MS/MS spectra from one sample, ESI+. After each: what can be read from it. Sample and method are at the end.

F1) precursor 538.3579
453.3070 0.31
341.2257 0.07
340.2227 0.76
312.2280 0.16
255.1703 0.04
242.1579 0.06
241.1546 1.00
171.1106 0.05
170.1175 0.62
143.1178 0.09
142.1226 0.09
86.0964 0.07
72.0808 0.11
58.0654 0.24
Fragments with one fitting formula: 170.1175 C9H16NO2+, 143.1178 C7H15N2O+, 142.1226 C8H16NO+, 86.0964 C5H12N+, 72.0808 C4H10N+, 58.0654 C3H8N+. tR 497 s.

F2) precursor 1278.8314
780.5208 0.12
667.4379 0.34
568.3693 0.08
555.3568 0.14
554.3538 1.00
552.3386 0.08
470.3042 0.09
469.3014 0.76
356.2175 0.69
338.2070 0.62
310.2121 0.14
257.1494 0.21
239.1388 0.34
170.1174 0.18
Fragments with one fitting formula: 170.1174 C9H16NO2+. tR 497 s.

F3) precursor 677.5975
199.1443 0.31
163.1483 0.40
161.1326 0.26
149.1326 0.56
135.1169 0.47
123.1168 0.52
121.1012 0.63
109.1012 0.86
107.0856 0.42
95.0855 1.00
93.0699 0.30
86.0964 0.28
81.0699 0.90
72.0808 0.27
Fragments with one fitting formula: 163.1483 C12H19+, 161.1326 C12H17+, 149.1326 C11H17+, 109.1012 C8H13+, 107.0856 C8H11+, 95.0855 C7H11+, 93.0699 C7H9+, 86.0964 C5H12N+, 81.0699 C6H9+, 72.0808 C4H10N+. Ranked ion formulas (unconfirmed): C45H77N2O2+ 0.32. tR 499 s.

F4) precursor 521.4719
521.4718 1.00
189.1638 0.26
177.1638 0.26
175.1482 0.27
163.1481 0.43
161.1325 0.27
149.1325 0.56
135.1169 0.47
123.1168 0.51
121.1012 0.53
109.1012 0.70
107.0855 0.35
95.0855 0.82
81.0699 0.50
Tentative composition C37H61O+. Confidence 0.59. tR 499 s.
Annotated peaks: 521.4718 C37H61O+ (precursor) | 189.1638 C14H21+ | 177.1638 C13H21+ | 175.1482 C13H19+ | 163.1481 C12H19+ | 161.1325 C12H17+ | 149.1325 C11H17+ | 109.1012 C8H13+ | 107.0855 C8H11+ | 95.0855 C7H11+ | 81.0699 C6H9+

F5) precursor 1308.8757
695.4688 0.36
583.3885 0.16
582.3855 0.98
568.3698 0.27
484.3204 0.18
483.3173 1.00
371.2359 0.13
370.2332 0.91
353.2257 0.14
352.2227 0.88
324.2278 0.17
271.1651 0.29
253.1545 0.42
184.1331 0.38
Not annotated. tR 500 s.

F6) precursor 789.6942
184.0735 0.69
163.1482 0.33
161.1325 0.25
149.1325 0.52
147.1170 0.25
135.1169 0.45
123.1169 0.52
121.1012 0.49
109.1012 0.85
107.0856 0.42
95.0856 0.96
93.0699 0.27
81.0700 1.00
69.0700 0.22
Fragments with one fitting formula: 163.1482 C12H19+, 161.1325 C12H17+, 149.1325 C11H17+, 109.1012 C8H13+, 107.0856 C8H11+, 95.0856 C7H11+, 93.0699 C7H9+, 81.0700 C6H9+, 69.0700 C5H9+. tR 501 s.

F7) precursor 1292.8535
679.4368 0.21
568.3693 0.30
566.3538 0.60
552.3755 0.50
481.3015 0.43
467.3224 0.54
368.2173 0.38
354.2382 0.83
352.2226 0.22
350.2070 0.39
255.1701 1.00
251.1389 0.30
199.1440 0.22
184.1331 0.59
Unknown. tR 502 s.

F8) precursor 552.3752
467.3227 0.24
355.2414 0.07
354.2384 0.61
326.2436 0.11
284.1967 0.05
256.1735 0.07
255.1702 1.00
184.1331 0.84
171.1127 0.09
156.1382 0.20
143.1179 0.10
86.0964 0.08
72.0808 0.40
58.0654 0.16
Fragments with one fitting formula: 171.1127 C8H15N2O2+, 156.1382 C9H18NO+, 143.1179 C7H15N2O+, 86.0964 C5H12N+, 72.0808 C4H10N+, 58.0654 C3H8N+. Ranked ion formulas (unconfirmed): C28H50N5O6+ 0.41. tR 504 s.

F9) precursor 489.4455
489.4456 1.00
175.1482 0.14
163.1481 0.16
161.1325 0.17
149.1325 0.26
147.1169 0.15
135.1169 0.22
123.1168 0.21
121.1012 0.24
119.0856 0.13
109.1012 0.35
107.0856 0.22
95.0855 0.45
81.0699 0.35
Ranked ion formulas (unconfirmed): C36H57+ 0.84. If C36H57+: peaks explained: 175.1482 C13H19+, 163.1481 C12H19+, 161.1325 C12H17+, 149.1325 C11H17+, 119.0856 C9H11+, 109.1012 C8H13+, 107.0856 C8H11+, 95.0855 C7H11+, 81.0699 C6H9+. tR 505 s.

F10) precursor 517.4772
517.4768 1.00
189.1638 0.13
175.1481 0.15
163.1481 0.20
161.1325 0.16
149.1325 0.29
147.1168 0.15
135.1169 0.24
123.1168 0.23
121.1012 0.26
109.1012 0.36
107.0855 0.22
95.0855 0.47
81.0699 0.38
Ranked ion formulas (unconfirmed): C38H61+ 0.88. If C38H61+: assigned ions: 189.1638 C14H21+, 175.1481 C13H19+, 163.1481 C12H19+, 161.1325 C12H17+, 149.1325 C11H17+, 109.1012 C8H13+, 107.0855 C8H11+, 95.0855 C7H11+, 81.0699 C6H9+. tR 508 s.

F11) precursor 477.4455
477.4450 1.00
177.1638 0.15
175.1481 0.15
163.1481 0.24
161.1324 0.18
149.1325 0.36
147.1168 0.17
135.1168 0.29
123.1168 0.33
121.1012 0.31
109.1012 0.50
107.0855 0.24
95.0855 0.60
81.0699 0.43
Ranked ion formulas (unconfirmed): C35H57+ 0.89. If C35H57+: assigned ions: 177.1638 C13H21+, 175.1481 C13H19+, 163.1481 C12H19+, 161.1324 C12H17+, 149.1325 C11H17+, 109.1012 C8H13+, 107.0855 C8H11+, 95.0855 C7H11+, 81.0699 C6H9+. tR 508 s.

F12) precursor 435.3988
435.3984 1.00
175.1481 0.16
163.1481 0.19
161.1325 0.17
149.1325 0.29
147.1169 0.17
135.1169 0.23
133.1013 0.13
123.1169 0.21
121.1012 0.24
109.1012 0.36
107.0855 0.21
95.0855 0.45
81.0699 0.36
Ranked ion formulas (unconfirmed): C32H51+ 0.85. If C32H51+: assigned ions: 175.1481 C13H19+, 163.1481 C12H19+, 161.1325 C12H17+, 149.1325 C11H17+, 109.1012 C8H13+, 107.0855 C8H11+, 95.0855 C7H11+, 81.0699 C6H9+. tR 508 s.

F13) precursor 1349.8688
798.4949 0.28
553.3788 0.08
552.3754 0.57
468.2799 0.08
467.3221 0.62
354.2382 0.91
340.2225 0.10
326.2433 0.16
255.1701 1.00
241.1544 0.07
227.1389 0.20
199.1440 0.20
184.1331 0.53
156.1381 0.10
Fragments with one fitting formula: 156.1381 C9H18NO+. tR 509 s.

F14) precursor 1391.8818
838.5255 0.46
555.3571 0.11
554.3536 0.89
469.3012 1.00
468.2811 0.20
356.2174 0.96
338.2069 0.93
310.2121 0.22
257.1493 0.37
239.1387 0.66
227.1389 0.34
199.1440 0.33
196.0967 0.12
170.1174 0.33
Fragments with one fitting formula: 170.1174 C9H16NO2+. tR 510 s.

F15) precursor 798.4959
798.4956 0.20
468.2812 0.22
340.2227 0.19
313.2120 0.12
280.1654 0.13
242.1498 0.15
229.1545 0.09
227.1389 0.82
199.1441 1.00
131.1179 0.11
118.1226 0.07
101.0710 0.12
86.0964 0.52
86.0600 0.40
Ion C38H68N7O11+, likely [M+H]+ of C38H67N7O11; structure open. Confidence 0.80. tR 510 s.
Annotated peaks: 798.4956 C38H68N7O11+ (precursor) | 340.2227 C17H30N3O4+ | 313.2120 C16H29N2O4+ | 280.1654 C14H22N3O3+ | 242.1498 C11H20N3O3+ | 229.1545 C11H21N2O3+ | 227.1389 C11H19N2O3+ | 199.1441 C10H19N2O2+ | 131.1179 C6H15N2O+ | 118.1226 C6H16NO+ | 101.0710 C4H9N2O+ | 86.0964 C5H12N+ | 86.0600 C4H8NO+

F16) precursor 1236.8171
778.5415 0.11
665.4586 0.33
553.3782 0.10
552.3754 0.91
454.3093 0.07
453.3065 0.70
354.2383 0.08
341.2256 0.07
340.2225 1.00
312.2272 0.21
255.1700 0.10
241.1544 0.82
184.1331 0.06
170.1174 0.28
Ion C61H110N11O15+, likely [M+H]+ of C61H109N11O15; structure open. This ion alone may not settle the call. Confidence 0.72. tR 511 s.
Annotated peaks: 354.2383 C18H32N3O4+ | 340.2225 C17H30N3O4+ | 255.1700 C13H23N2O3+ | 241.1544 C12H21N2O3+ | 184.1331 C10H18NO2+ | 170.1174 C9H16NO2+

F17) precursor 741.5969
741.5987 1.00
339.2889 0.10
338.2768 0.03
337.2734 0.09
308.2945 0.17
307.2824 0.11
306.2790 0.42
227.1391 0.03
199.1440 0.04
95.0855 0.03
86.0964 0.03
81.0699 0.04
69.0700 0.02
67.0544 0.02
Fragments with one fitting formula: 95.0855 C7H11+, 86.0964 C5H12N+, 81.0699 C6H9+, 69.0700 C5H9+, 67.0544 C5H7+. tR 511 s.

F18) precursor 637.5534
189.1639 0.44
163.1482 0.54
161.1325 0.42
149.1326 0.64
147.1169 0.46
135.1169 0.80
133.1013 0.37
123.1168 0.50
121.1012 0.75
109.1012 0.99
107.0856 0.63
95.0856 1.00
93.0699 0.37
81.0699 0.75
Ranked ion formulas (unconfirmed): C43H73O3+ 0.83; C41H74NaO3+ 0.08. The first would be C43H72O3 as [M+H]+. If C43H73O3+: assigned ions: 189.1639 C14H21+, 163.1482 C12H19+, 161.1325 C12H17+, 149.1326 C11H17+, 109.1012 C8H13+, 107.0856 C8H11+, 95.0856 C7H11+, 93.0699 C7H9+, 81.0699 C6H9+. tR 512 s.

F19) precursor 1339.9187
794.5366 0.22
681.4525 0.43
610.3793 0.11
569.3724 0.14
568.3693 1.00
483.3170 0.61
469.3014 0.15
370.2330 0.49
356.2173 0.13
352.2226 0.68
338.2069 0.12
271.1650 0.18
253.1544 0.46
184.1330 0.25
No confident match or formula. tR 512 s.

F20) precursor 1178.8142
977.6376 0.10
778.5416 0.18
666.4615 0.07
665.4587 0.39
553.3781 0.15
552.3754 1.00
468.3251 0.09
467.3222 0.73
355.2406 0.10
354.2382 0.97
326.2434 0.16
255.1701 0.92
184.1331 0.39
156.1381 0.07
Ion C59H108N11O13+, likely [M+H]+ of C59H107N11O13; structure open. Confidence 0.78. tR 513 s.
Annotated peaks: 977.6376 C48H85N10O11+ | 354.2382 C18H32N3O4+ | 326.2434 C17H32N3O3+ | 255.1701 C13H23N2O3+ | 184.1331 C10H18NO2+ | 156.1381 C9H18NO+

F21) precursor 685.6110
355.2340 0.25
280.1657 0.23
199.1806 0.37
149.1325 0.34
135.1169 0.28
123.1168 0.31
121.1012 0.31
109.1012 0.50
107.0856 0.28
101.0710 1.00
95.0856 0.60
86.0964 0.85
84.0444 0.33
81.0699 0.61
Fragments with one fitting formula: 149.1325 C11H17+, 109.1012 C8H13+, 107.0856 C8H11+, 101.0710 C4H9N2O+, 95.0856 C7H11+, 86.0964 C5H12N+, 84.0444 C4H6NO+, 81.0699 C6H9+. tR 514 s.

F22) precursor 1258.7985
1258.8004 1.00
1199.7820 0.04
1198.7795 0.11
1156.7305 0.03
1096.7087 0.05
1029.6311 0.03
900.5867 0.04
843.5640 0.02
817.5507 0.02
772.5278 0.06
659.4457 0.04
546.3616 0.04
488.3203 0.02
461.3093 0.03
Ion C61H109N11NaO15+, likely [M+Na]+ of C61H109N11O15; structure open. Confidence 0.78. tR 514 s.
Annotated peaks: 1258.8004 C61H109N11NaO15+ (precursor) | 1198.7795 C59H105N11NaO13+ (C2H4O2 lost)

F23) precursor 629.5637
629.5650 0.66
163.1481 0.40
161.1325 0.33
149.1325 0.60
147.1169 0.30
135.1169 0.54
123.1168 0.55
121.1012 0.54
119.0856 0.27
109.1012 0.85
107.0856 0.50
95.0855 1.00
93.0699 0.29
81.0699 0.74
Ranked ion formulas (unconfirmed): C45H73O+ 0.76. The first would be C45H72O as [M+H]+. If C45H73O+: peaks explained: 163.1481 C12H19+, 161.1325 C12H17+, 149.1325 C11H17+, 119.0856 C9H11+, 109.1012 C8H13+, 107.0856 C8H11+, 95.0855 C7H11+, 93.0699 C7H9+, 81.0699 C6H9+. tR 516 s.

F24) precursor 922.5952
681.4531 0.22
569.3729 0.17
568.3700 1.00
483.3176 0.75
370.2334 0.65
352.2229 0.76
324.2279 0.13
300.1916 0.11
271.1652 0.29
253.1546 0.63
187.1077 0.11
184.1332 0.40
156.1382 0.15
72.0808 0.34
Fragments with one fitting formula: 156.1382 C9H18NO+, 72.0808 C4H10N+. tR 516 s.

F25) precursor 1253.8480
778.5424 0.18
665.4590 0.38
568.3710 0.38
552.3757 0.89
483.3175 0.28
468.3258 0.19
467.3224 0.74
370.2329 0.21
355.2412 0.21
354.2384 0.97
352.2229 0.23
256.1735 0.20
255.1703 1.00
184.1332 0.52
Tentative composition C61H113N12O15+. This ion alone may not settle the call. Confidence 0.73. tR 516 s.
Annotated peaks: 370.2329 C18H32N3O5+ | 354.2384 C18H32N3O4+ | 352.2229 C18H30N3O4+ | 255.1703 C13H23N2O3+ | 184.1332 C10H18NO2+

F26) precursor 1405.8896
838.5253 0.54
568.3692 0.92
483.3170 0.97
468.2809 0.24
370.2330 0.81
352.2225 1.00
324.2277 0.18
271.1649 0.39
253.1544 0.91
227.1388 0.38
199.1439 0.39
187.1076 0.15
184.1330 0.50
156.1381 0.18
Fragments with one fitting formula: 156.1381 C9H18NO+. tR 518 s.

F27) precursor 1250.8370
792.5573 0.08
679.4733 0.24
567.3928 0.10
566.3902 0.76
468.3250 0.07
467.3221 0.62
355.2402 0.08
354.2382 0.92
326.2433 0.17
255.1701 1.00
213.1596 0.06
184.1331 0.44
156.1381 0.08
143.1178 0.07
Fragments with one fitting formula: 156.1381 C9H18NO+, 143.1178 C7H15N2O+. tR 518 s.

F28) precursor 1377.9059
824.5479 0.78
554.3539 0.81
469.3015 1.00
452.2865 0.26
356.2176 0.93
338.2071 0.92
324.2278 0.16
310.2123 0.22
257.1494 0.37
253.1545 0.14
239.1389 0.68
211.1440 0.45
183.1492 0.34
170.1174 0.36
Fragments with one fitting formula: 170.1174 C9H16NO2+. tR 522 s.

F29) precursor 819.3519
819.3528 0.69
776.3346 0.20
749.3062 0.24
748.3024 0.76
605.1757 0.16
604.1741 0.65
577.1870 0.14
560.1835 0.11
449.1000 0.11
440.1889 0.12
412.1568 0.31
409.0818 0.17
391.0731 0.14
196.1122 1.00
Not annotated. tR 524 s.

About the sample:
Organism or sample type: Alternaria
Instrument: Q Exactive
Preparation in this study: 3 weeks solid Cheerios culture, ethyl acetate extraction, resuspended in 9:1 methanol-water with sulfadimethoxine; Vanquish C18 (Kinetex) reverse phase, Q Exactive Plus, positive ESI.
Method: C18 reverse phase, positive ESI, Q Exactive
Time: 3 weeks
Material: fungal culture extract
Extract: ethyl acetate
Data set: Chemical and Genetic Fungal Diversity
MassIVE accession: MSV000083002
